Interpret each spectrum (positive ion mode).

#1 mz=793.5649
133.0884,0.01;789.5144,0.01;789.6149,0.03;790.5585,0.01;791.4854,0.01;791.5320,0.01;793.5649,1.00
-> Ion formula probably C40H82NaO13+. Another ion of the same compound would help confirm this. It comes off at 458 s.

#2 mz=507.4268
85.1002,0.57;89.0615,0.08;99.1146,0.12;101.0999,0.06;113.0735,0.07;117.0913,0.57 (C6H13O2+);125.1341,0.09;139.1480,0.08 (C10H19+);141.1638,1.00 (C10H21+);142.1687,0.18;149.1328,0.06 (C11H17+);157.0960,0.05;157.1211,0.07;159.0757,0.10;175.1345,0.12;181.0886,0.05;181.1804,0.06;193.1196,0.06;199.1544,0.05;199.2050,0.25 (C13H27O+);203.0883,0.05;204.1895,0.06;225.1390,0.06;233.1783,0.21;235.2083,0.08;239.1198,0.05;249.1665,0.07;256.1692,0.05;257.2473,0.23 (C16H33O2+);268.2869,0.06;310.2749,0.05;315.2906,0.06 (C19H39O3+);504.3631,0.06;505.3516,0.18;505.4308,0.06;507.4300,0.24 (C28H59O7+ precursor)
-> Ion C28H59O7+, likely [M+H]+ of C28H58O7; structure open. A better scan would help confirm this. (p = 0.76). It comes off at 458 s.
Structure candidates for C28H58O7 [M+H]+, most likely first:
- CCCCCCCCCCOCC(C)OCC(C)OCC(C)OCC(C)OCC(C)OCC(C)O (in silico), p=0.10
- other, p=0.90

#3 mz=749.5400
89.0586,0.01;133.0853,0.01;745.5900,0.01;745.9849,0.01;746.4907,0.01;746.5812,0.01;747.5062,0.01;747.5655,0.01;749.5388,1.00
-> Ion formula probably C38H78NaO12+. Another ion of the same compound would help confirm this. It comes off at 459 s.

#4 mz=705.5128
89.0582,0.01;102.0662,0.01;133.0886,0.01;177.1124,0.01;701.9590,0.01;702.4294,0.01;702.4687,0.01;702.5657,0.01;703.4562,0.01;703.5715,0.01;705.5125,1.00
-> Ion formula probably C36H74NaO11+. Another ion of the same compound would help confirm this. It comes off at 459 s.

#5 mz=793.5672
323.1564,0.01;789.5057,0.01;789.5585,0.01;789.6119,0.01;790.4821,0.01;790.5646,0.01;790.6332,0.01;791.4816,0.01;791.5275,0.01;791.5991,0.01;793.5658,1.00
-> Ion formula probably C40H82NaO13+. Another ion of the same compound would help confirm this. It comes off at 459 s.

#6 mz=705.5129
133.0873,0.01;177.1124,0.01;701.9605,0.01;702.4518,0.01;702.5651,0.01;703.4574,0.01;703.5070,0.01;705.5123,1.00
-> Ion formula probably C36H74NaO11+. Another ion of the same compound would help confirm this. It comes off at 459 s.

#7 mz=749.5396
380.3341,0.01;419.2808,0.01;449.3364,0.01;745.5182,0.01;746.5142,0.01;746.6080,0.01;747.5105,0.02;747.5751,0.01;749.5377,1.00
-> Ion formula probably C38H78NaO12+. Another ion of the same compound would help confirm this. It comes off at 460 s.

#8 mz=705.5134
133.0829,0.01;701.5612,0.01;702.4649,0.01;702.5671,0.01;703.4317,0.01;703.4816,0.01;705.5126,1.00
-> Ion formula probably C36H74NaO11+. Another ion of the same compound would help confirm this. It comes off at 460 s.

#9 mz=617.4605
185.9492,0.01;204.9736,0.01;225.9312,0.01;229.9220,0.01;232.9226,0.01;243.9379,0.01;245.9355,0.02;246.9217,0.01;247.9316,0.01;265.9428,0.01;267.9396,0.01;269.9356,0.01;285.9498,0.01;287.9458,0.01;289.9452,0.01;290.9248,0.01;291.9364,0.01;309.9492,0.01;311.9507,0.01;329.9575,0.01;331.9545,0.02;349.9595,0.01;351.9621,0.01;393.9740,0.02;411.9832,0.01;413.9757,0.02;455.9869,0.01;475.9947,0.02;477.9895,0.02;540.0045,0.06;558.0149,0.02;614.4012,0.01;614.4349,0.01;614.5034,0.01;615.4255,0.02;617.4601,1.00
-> Ion formula probably C32H66NaO9+. Another ion of the same compound would help confirm this. It comes off at 461 s.

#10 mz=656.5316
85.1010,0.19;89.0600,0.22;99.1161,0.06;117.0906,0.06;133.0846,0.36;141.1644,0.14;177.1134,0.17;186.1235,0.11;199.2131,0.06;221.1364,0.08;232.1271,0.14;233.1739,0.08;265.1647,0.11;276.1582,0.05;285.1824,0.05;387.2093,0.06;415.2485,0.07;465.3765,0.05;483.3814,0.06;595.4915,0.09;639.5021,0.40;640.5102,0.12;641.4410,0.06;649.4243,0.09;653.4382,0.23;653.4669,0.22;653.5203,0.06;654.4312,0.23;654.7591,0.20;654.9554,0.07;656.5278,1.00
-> Ion C34H74NO10+, likely [M+NH4]+ of C34H70O10; structure open. It comes off at 462 s.

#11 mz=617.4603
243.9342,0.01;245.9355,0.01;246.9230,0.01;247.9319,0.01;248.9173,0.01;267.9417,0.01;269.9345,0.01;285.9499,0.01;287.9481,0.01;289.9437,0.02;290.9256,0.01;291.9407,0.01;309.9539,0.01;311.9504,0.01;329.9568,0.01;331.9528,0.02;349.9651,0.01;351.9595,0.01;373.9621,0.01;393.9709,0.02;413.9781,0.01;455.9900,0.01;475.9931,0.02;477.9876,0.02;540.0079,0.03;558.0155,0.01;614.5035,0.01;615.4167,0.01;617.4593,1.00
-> Ion formula probably C32H66NaO9+. Another ion of the same compound would help confirm this. It comes off at 462 s.

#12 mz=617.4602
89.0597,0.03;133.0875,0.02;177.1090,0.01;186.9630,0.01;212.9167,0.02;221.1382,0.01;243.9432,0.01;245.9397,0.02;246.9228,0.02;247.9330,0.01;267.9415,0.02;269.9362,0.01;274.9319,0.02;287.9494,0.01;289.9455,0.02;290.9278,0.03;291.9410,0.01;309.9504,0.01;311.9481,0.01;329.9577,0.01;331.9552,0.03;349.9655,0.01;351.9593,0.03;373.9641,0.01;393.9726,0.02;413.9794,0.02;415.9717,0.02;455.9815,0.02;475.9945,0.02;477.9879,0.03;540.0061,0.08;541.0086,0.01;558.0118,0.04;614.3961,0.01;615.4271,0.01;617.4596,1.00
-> Ion formula probably C32H66NaO9+. Another ion of the same compound would help confirm this. It comes off at 464 s.

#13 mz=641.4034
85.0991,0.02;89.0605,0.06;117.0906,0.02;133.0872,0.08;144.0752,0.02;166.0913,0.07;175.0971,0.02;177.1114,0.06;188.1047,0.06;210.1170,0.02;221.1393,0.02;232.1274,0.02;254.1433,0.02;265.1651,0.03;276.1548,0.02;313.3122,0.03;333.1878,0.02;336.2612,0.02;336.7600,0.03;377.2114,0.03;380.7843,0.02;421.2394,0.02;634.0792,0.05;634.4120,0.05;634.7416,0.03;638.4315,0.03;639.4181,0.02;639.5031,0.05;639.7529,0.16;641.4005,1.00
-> Ion formula probably C36H58NaO8+. A better scan would help confirm this. It comes off at 464 s.

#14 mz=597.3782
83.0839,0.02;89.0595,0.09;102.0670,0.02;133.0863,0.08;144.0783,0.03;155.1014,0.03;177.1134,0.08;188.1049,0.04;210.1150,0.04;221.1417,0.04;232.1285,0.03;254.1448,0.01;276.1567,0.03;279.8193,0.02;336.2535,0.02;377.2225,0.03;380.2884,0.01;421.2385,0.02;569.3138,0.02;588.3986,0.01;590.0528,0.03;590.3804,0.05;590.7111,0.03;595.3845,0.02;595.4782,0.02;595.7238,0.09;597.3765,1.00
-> Fragments with one fitting formula: 133.0863 C6H13O3+, 89.0595 C4H9O2+. It comes off at 467 s.

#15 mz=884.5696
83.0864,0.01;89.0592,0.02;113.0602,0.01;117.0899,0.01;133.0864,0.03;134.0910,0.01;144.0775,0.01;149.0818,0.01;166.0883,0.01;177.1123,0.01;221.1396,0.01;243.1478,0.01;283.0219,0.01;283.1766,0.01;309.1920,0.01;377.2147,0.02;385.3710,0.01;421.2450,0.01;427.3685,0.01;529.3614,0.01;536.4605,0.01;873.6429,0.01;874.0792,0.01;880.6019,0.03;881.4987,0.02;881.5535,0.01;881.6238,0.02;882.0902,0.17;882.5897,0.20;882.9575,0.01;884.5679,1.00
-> Fragments with one fitting formula: 133.0864 C6H13O3+, 89.0592 C4H9O2+. It comes off at 467 s.
